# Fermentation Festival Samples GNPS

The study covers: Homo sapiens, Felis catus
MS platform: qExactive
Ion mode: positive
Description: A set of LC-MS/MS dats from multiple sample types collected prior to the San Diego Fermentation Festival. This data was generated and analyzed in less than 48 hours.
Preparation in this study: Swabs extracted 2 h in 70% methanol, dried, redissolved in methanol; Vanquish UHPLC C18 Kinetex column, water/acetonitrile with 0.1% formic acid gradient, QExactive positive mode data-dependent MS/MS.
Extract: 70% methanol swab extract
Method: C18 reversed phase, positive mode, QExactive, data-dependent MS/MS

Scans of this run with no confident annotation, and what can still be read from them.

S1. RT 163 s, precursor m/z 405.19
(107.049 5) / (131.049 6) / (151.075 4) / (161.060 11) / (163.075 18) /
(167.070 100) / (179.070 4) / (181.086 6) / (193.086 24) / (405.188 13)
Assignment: Formula: undetermined. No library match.

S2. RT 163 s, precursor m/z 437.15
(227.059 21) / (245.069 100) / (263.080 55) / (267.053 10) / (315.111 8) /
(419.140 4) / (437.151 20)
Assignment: Formula: undetermined. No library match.

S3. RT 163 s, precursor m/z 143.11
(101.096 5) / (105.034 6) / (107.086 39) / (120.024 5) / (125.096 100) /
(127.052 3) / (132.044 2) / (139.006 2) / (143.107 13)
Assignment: Formula: undetermined. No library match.

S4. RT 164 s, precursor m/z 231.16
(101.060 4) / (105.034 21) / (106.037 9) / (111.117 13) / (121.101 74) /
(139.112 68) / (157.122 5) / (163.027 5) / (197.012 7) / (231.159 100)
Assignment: Low-mass fragments fit 157.122 C9H17O2+, 139.112 C9H15O+, 111.117 C8H15+, 101.060 C5H9O2+. Formula: undetermined. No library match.

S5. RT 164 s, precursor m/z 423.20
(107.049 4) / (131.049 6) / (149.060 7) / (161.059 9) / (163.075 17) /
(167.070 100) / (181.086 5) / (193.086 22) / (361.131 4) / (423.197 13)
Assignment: Formula: undetermined. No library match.

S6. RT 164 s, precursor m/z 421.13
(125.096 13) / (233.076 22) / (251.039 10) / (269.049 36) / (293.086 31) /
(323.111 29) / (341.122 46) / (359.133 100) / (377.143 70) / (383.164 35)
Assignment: Low-mass fragments fit 125.096 C8H13O+. Formula: undetermined. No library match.

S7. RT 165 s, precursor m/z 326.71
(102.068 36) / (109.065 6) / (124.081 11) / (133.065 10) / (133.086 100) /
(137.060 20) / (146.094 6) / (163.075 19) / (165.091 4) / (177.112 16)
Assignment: Low-mass fragments fit 109.065 C7H9O+. Formula: undetermined. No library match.

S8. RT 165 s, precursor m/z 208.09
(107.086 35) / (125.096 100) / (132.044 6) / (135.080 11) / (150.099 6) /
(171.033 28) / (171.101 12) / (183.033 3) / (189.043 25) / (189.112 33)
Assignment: Low-mass fragments fit 135.080 C9H11O+, 107.086 C8H11+. Formula: undetermined. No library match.

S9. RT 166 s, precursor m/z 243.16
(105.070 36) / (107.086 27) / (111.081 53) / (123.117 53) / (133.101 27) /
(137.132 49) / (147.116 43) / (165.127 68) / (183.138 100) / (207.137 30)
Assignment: Low-mass fragments fit 165.127 C11H17O+, 137.132 C10H17+, 123.117 C9H15+, 111.081 C7H11O+, 107.086 C8H11+. Formula: undetermined. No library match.

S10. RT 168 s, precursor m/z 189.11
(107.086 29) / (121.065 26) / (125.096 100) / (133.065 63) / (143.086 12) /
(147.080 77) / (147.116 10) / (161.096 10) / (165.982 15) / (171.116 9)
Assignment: Formula: undetermined. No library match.

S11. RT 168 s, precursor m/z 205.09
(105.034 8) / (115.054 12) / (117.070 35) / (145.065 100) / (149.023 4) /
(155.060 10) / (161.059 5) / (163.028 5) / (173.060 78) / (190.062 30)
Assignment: Reads as calcium adduct ion (CaC11H17O+).

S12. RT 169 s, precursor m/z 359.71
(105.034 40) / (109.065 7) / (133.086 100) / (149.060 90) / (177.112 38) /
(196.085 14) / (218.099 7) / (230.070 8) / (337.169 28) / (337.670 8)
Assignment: Low-mass fragments fit 133.086 C6H13O3+, 109.065 C7H9O+. Possible markers: 133.086 (polyethylene glycol unit). Formula: undetermined. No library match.

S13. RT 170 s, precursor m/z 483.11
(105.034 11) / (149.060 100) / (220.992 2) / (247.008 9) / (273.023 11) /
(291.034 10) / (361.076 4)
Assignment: Formula: undetermined. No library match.

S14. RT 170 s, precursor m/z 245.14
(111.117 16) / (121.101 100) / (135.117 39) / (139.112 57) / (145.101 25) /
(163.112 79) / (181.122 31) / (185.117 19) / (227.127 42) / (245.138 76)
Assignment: Low-mass fragments fit 139.112 C9H15O+, 135.117 C10H15+, 111.117 C8H15+. Formula: undetermined. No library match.

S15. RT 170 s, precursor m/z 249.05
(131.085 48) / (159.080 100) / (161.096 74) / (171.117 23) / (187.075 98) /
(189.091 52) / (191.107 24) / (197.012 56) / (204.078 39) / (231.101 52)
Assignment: Formula: undetermined. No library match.

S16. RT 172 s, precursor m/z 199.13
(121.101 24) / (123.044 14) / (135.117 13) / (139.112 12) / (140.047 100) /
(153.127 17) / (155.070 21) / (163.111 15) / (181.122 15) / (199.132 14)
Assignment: Formula: undetermined. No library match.

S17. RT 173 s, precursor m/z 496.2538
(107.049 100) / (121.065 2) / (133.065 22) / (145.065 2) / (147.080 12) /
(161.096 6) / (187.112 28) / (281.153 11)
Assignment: Low-mass fragments fit 107.049 C7H7O+. Formula: undetermined. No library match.

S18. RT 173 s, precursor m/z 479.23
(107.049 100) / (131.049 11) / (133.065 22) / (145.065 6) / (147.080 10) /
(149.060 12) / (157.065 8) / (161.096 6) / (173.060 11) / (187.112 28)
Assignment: Low-mass fragments fit 107.049 C7H7O+. Formula: undetermined. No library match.

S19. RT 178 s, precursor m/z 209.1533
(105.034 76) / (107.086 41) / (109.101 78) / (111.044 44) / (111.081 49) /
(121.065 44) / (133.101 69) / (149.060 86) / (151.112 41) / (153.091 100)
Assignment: Low-mass fragments fit 151.112 C10H15O+, 133.101 C10H13+, 121.065 C8H9O+, 111.081 C7H11O+, 111.044 C6H7O2+, 109.101 C8H13+, 107.086 C8H11+. Formula: undetermined. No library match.

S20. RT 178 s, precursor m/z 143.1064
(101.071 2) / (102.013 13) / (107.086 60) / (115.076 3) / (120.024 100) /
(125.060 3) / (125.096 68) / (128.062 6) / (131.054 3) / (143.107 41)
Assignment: Low-mass fragments fit 125.096 C8H13O+. Formula: undetermined. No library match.

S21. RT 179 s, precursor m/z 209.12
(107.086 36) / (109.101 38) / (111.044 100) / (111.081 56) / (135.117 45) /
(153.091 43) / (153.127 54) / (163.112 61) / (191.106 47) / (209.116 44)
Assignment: Formula: undetermined. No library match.

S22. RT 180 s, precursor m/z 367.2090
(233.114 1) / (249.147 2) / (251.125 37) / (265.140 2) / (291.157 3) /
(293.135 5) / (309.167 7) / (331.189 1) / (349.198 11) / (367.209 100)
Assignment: Formula: undetermined. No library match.

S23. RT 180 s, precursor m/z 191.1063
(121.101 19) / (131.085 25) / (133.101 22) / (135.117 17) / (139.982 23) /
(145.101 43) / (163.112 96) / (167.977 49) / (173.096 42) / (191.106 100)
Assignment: Low-mass fragments fit 163.112 C11H15O+, 145.101 C11H13+, 135.117 C10H15+, 133.101 C10H13+, 131.085 C10H11+. Formula: undetermined. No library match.

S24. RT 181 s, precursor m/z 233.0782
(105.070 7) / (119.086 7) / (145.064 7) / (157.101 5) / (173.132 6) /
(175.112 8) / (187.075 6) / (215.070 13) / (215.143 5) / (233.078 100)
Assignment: Low-mass fragments fit 119.086 C9H11+. Formula: undetermined. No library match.

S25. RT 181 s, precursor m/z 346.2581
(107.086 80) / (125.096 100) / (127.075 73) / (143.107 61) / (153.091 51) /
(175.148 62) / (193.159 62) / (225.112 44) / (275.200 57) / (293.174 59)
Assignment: Low-mass fragments fit 143.107 C8H15O2+, 127.075 C7H11O2+, 125.096 C8H13O+, 107.086 C8H11+. Formula: undetermined. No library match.

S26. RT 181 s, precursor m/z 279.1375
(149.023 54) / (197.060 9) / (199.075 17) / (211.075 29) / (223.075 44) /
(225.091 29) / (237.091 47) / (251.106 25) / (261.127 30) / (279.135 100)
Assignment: Formula: undetermined. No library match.

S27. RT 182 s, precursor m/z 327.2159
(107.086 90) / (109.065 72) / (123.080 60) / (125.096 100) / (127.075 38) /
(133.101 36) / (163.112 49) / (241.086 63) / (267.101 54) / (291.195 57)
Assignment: Low-mass fragments fit 163.112 C11H15O+, 133.101 C10H13+, 127.075 C7H11O2+, 125.096 C8H13O+, 123.080 C8H11O+, 109.065 C7H9O+, 107.086 C8H11+. Formula: undetermined. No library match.

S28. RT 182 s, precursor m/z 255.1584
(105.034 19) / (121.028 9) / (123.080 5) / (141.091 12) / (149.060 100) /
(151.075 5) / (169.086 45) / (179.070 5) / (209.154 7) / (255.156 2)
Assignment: Low-mass fragments fit 141.091 C8H13O2+. Formula: undetermined. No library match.

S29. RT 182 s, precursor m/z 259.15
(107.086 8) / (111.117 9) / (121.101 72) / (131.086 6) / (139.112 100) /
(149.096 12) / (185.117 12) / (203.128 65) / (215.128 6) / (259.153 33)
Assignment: Low-mass fragments fit 131.086 C10H11+, 107.086 C8H11+. Formula: undetermined. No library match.

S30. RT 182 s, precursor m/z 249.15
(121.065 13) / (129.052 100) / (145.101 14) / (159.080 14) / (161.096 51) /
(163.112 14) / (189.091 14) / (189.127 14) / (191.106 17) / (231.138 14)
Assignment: Low-mass fragments fit 163.112 C11H15O+, 145.101 C11H13+, 121.065 C8H9O+. Formula: undetermined. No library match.
